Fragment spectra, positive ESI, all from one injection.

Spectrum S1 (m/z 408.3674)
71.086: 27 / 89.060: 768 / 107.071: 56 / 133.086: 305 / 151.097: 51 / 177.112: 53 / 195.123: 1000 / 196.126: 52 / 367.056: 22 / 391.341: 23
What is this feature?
Tentatively 2-[2-[2-(2-tetradecoxyethoxy)ethoxy]ethoxy]ethanol, CCCCCCCCCCCCCCOCCOCCOCCOCCO or a related isomer (C22H46O5, [M+NH4]+). Confidence 0.64. It comes off at 132 s.
Ranked candidates for C22H46O5 [M+NH4]+: 2-[2-[2-(2-tetradecoxyethoxy)ethoxy]ethoxy]ethanol, CCCCCCCCCCCCCCOCCOCCOCCOCCO: 0.64 | other: 0.36
Annotated peaks: 107.071 C4H11O3+ | 151.097 C6H15O4+ | 195.123 C8H19O5+

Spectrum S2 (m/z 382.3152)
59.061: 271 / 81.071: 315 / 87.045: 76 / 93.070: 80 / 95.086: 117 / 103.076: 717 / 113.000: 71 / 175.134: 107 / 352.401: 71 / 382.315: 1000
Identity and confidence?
By mass alone: 95.086 C7H11+, 93.070 C7H9+, 87.045 C4H7O2+, 81.071 C6H9+, 59.061 C2H7N2+. It comes off at 134 s.

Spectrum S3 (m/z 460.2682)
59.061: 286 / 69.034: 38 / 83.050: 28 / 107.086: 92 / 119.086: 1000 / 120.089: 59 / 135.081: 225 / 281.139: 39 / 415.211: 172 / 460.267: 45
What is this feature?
Neutral losses: C2H7N to 415.211. By mass alone: 119.086 C9H11+, 107.086 C8H11+, 59.061 C2H7N2+. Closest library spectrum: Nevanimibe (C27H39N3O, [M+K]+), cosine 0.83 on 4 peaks; too weak to name it. It comes off at 134 s.

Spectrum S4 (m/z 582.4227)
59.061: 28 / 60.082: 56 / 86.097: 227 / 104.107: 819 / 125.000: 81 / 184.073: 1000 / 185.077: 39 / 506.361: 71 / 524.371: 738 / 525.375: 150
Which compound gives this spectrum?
By mass alone: 104.107 C5H14NO+, 86.097 C5H12N+, 60.082 C3H10N+. It comes off at 135 s.

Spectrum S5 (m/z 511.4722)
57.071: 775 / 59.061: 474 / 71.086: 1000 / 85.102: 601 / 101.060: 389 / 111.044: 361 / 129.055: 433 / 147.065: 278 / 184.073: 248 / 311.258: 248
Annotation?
By mass alone: 85.102 C6H13+, 71.086 C5H11+, 59.061 C2H7N2+, 57.071 C4H9+. It comes off at 135 s.

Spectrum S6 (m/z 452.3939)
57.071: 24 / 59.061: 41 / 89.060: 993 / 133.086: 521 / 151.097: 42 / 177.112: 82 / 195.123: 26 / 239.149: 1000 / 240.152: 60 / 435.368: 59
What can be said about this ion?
Likely CCCCCCCCCCCCCCOCCOCCOCCOCCOCCO or a close isomer (C24H50O6, [M+NH4]+). Confidence 0.75. It comes off at 137 s.
Ranked candidates for C24H50O6 [M+NH4]+: CCCCCCCCCCCCCCOCCOCCOCCOCCOCCO: 0.75 | other: 0.25
Annotated peaks: 151.097 C6H15O4+ | 239.149 C10H23O6+ | 435.368 C24H51O6+

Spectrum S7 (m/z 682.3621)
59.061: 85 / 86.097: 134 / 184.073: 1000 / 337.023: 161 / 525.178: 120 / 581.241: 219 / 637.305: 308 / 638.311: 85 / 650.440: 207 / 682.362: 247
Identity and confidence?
Neutral losses: C2H7N to 637.305. By mass alone: 86.097 C5H12N+, 59.061 C2H7N2+. It comes off at 137 s.

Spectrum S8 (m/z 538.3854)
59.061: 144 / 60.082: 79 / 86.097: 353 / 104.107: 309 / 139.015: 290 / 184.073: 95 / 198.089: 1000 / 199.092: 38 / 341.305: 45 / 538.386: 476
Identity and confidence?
Ion C27H57NO7P+, likely [M+H]+ of C27H56NO7P; structure open. Confidence 0.86. It comes off at 137 s.
Ranked candidates: CCCCCCCCCCCCCCCCOCC(COP(=O)(OC)OCC[N+](C)(C)C)OC(C)=O as [M]+: 0.12 | CCCCCCCCCCCCCCCCCC(=O)OCC(O)COP(=O)([O-])OCCC[N+](C)(C)C as [M+H]+: 0.05 | CCCCCCCCCCCCCCCCCC(=O)OCC(COP(=O)(O)OCC[N+](C)(C)C)OC as [M+H]+: 0.03 | other: 0.80
Annotated peaks: 60.082 C3H10N+ | 86.097 C5H12N+ | 104.107 C5H14NO+ | 139.015 C3H8O4P+ | 198.089 C6H17NO4P+ | 341.305 C21H41O3+ | 538.386 precursor

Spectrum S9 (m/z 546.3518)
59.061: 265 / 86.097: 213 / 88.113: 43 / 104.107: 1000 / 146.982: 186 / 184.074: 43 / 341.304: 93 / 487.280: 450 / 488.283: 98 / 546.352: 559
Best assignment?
Ion C26H54NNaO7P+, likely [M+Na]+ of C26H54NO7P; structure open. Confidence 0.97. It comes off at 138 s.
Annotated peaks: 86.097 C5H12N+ | 88.113 C5H14N+ | 104.107 C5H14NO+ | 146.982 C2H5NaO4P+ | 341.304 C21H41O3+ | 487.280 C23H45NaO7P+ | 546.352 precursor

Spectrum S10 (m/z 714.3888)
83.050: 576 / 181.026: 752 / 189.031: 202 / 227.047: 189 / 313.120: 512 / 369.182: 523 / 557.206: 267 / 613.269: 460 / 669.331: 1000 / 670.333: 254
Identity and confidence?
Neutral losses: C2H7N to 669.331. It comes off at 140 s.

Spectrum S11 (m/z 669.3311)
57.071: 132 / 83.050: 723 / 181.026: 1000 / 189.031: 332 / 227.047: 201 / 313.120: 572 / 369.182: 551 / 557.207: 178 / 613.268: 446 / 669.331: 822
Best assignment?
Ion C34H55O9P2+, likely [M+H]+ of C34H54O9P2; structure open. Confidence 0.84. It comes off at 140 s.
Ranked candidates for C34H54O9P2 [M+H]+: COP(=O)(OCC1(CO)COP(=O)(Oc2ccc(C(C)(C)C)cc2C(C)(C)C)OC1)Oc1ccc(C(C)(C)C)cc1C(C)(C)C (in silico): 0.19 | other: 0.81
Annotated peaks: 57.071 C4H9+ | 83.050 C5H7O+ | 181.026 C5H10O5P+ | 189.031 C7H10O4P+ | 227.047 C10H12O4P+ | 313.120 C15H22O5P+ | 369.182 C19H30O5P+ | 557.207 C26H39O9P2+ | 613.268 C30H47O9P2+ | 669.331 precursor

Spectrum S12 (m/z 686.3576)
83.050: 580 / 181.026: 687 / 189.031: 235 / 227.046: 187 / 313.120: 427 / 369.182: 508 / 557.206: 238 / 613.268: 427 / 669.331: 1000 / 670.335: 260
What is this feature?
Ion C34H58NO9P2+, likely [M+NH4]+ of C34H54O9P2; structure open. Confidence 0.78. It comes off at 140 s.
Annotated peaks: 83.050 C5H7O+ | 181.026 C5H10O5P+ | 189.031 C7H10O4P+ | 227.046 C10H12O4P+ | 313.120 C15H22O5P+ | 369.182 C19H30O5P+ | 557.206 C26H39O9P2+ | 613.268 C30H47O9P2+ | 669.331 C34H55O9P2+

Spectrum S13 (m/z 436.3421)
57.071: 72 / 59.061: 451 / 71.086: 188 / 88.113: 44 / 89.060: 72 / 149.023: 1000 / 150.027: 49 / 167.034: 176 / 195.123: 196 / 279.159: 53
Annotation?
Ion C26H46NO4+, likely [M+NH4]+ of C26H42O4; structure open. Confidence 0.86. It comes off at 140 s.
Annotated peaks: 57.071 C4H9+ | 71.086 C5H11+ | 149.023 C8H5O3+ | 167.034 C8H7O4+ | 279.159 C16H23O4+

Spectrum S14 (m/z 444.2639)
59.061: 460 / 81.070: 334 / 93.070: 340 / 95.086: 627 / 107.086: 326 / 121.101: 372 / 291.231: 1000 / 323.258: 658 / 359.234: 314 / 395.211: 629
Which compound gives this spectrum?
By mass alone: 121.101 C9H13+, 107.086 C8H11+, 95.086 C7H11+, 93.070 C7H9+, 81.070 C6H9+, 59.061 C2H7N2+. It comes off at 141 s.

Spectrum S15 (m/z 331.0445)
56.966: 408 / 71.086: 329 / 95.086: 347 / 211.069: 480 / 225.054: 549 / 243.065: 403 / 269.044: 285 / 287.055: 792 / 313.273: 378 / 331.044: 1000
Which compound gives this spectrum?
Neutral losses: CO2 to 287.055. By mass alone: 95.086 C7H11+, 71.086 C5H11+. It comes off at 144 s.

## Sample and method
Species: Homo sapiens
Study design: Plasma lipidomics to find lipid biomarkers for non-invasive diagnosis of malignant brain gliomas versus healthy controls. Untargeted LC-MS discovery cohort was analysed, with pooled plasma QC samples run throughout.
Extract: chloroform/methanol (2:1)
Material: plasma
Title: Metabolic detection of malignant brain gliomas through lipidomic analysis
